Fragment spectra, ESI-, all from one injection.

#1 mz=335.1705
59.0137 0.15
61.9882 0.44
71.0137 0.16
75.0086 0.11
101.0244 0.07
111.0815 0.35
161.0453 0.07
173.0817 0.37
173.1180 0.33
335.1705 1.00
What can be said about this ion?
Losses from the precursor: C6H10O5 to 173.1180. Fragments with one fitting formula: 111.0815 C7H11O-, 101.0244 C4H5O3-, 75.0086 C2H3O3-, 71.0137 C3H3O2-, 59.0137 C2H3O2-. CE 27.5.

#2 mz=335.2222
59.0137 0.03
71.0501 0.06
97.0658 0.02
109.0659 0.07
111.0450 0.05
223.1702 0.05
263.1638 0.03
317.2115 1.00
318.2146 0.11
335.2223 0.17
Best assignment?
Likely formula C20H32O4 ([M-H]-, ion C20H31O4-). CE 27.5.

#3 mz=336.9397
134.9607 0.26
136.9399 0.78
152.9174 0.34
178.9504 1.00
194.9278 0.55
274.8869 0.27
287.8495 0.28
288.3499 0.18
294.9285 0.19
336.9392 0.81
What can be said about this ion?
Likely inorganic or metal-containing ion. CE 27.5.

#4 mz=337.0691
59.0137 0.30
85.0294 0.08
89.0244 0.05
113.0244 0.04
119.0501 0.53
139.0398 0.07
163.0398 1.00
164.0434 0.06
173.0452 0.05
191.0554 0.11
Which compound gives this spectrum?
Likely formula C13H18O8 ([M+Cl]-, ion C13H18ClO8-). CE 27.5.
Peak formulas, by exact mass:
m/z 59.0137 C2H3O2-
m/z 85.0294 C4H5O2-
m/z 89.0244 C3H5O3-
m/z 113.0244 C5H5O3-
m/z 119.0501 C8H7O-
m/z 139.0398 C7H7O3- loss of C6H11ClO5
m/z 163.0398 C9H7O3- loss of C4H11ClO5
m/z 173.0452 C7H9O5- loss of C6H9ClO3

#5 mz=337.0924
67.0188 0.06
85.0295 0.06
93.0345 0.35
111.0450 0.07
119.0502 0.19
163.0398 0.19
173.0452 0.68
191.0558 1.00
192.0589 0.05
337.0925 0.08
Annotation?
[M-H]- of C16H18O8; best candidate, uncertain: O=C(C=Cc1ccc(O)cc1)OC1CC(O)(C(=O)O)CC(O)C1O. CE 27.5.
Peak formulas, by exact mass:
m/z 67.0188 C4H3O-
m/z 85.0295 C4H5O2-
m/z 93.0345 C6H5O-
m/z 111.0450 C6H7O2-
m/z 119.0502 C8H7O-
m/z 163.0398 C9H7O3- loss of C7H10O5
m/z 173.0452 C7H9O5- loss of C9H8O3
m/z 191.0558 C7H11O6- loss of C9H6O2
m/z 337.0925 C16H17O8- precursor
Ranked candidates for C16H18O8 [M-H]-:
O=C(C=Cc1ccc(O)cc1)OC1CC(O)(C(=O)O)CC(O)C1O, p=59%
O=C(C=Cc1ccc(O)cc1)OC1(C(=O)O)CC(O)C(O)C(O)C1, p=8%
4-P-Coumaroylquinic acid, O=C(C=Cc1ccc(O)cc1)OC1C(O)CC(O)(C(=O)O)CC1O, p=3%
not listed, p=30%

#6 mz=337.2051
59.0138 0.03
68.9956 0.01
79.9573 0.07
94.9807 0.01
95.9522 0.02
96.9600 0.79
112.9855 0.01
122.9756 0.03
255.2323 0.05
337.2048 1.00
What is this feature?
[M-H]- of C16H34O5S; probably 2-tetradecoxyethyl hydrogen sulfate, CCCCCCCCCCCCCCOCCOS(=O)(=O)O or a near isomer. Class: Organic sulfuric acids and derivatives. CE 27.5.
Peak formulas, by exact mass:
m/z 59.0138 C2H3O2-
m/z 96.9600 HO4S-
m/z 337.2048 C16H33O5S- precursor
Ranked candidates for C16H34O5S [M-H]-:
2-tetradecoxyethyl hydrogen sulfate, CCCCCCCCCCCCCCOCCOS(=O)(=O)O, p=79%
not listed, p=21%

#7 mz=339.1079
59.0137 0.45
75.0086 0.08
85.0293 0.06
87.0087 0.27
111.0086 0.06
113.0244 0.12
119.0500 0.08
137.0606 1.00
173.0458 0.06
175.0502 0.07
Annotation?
Fragments with one fitting formula: 113.0244 C5H5O3-, 111.0086 C5H3O3-, 87.0087 C3H3O3-, 85.0293 C4H5O2-, 75.0086 C2H3O3-, 59.0137 C2H3O2-. Tentative formulas, best first: C10H20N4O7P- 0.30. CE 27.5.

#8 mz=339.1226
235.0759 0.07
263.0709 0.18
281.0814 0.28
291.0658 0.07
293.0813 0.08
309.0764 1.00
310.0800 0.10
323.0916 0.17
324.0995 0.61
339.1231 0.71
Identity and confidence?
Likely formula C20H20O5 ([M-H]-, ion C20H19O5-). CE 27.5.

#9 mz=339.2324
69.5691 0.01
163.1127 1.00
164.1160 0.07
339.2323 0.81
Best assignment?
Likely 2,2`-Methylenebis(6-tert-butyl-p-cresol), Cc1cc(Cc2cc(C)cc(C(C)(C)C)c2O)c(O)c(C(C)(C)C)c1 (C23H32O2, [M-H]-). Class: Benzene and substituted derivatives. CE 27.5.
Peak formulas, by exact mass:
m/z 163.1127 C11H15O- from *c1cc(C)cc(C(C)(C)C)c1O
m/z 339.2323 C23H31O2- precursor
Ranked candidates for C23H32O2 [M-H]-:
2,2`-Methylenebis(6-tert-butyl-p-cresol), Cc1cc(Cc2cc(C)cc(C(C)(C)C)c2O)c(O)c(C(C)(C)C)c1, p=88%
not listed, p=12%

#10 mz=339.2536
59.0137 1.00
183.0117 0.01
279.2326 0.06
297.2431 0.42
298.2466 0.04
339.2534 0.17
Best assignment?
Tentatively 8-acetyloxyoctadec-9-enoic acid, CCCCCCCCC=CC(CCCCCCC(=O)O)OC(C)=O or a related isomer (C20H36O4, [M-H]-). Class: Fatty Acyls. CE 27.5.
Peak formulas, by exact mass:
m/z 59.0137 C2H3O2-
m/z 339.2534 C20H35O4- precursor
Ranked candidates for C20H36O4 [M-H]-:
8-acetyloxyoctadec-9-enoic acid, CCCCCCCCC=CC(CCCCCCC(=O)O)OC(C)=O, p=18%
12-acetyloxyoctadec-9-enoic acid, CCCCCCC(CC=CCCCCCCCC(=O)O)OC(C)=O, p=14%
10-acetyloxyoctadec-8-enoic acid, CCCCCCCCC(C=CCCCCCCC(=O)O)OC(C)=O, p=9%
9-acetyloxyoctadec-12-enoic acid, CCCCCC=CCCC(CCCCCCCC(=O)O)OC(C)=O, p=6%
2-acetyloxyoctadec-9-enoic acid, CCCCCCCCC=CCCCCCCC(OC(C)=O)C(=O)O, p=6%
not listed, p=47%

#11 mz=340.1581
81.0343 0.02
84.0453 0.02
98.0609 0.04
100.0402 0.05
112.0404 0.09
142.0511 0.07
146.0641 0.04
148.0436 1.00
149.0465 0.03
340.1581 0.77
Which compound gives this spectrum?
Fragments with one fitting formula: 142.0511 C6H8NO3-, 112.0404 C5H6NO2-. Tentative formulas, best first: C17H26NO4S- 0.18. CE 27.5.

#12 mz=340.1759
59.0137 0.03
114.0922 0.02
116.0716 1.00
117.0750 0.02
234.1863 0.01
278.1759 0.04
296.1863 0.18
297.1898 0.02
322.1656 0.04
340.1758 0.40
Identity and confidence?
Losses from the precursor: CO2 to 296.1863. Fragments with one fitting formula: 116.0716 C5H10NO2-. Tentative formulas, best first: C17H26NO6- 0.90. The first would be C17H27NO6 as [M-H]-. CE 27.5.

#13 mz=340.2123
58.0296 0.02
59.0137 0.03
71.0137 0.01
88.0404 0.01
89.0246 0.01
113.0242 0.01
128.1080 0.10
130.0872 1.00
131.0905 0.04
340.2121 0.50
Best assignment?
Tentative composition C18H30NO5-. CE 27.5.
Peak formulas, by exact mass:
m/z 128.1080 C7H14NO-
m/z 130.0872 C6H12NO2-
m/z 340.2121 C18H30NO5- precursor

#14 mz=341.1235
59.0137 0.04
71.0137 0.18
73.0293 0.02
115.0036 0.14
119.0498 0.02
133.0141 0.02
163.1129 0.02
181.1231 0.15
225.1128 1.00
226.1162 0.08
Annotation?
Fragments with one fitting formula: 115.0036 C4H3O4-, 71.0137 C3H3O2-. CE 27.5.

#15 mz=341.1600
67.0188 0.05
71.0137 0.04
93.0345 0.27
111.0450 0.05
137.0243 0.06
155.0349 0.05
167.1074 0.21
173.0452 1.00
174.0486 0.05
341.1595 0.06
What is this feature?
Tentative composition C17H25O7-. CE 27.5.
Peak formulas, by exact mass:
m/z 67.0188 C4H3O-
m/z 93.0345 C6H5O-
m/z 111.0450 C6H7O2-
m/z 137.0243 C7H5O3-
m/z 155.0349 C7H7O4- loss of C10H18O3
m/z 167.1074 C10H15O2- loss of C7H10O5
m/z 173.0452 C7H9O5- loss of C10H16O2
m/z 341.1595 C17H25O7- precursor

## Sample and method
Study organism: Osmanthus fragrans
Mass spectrometer: Q Exactive
Data set: Reference metabolome of Osmanthus fragrans, several tissues, redundant spectra removed
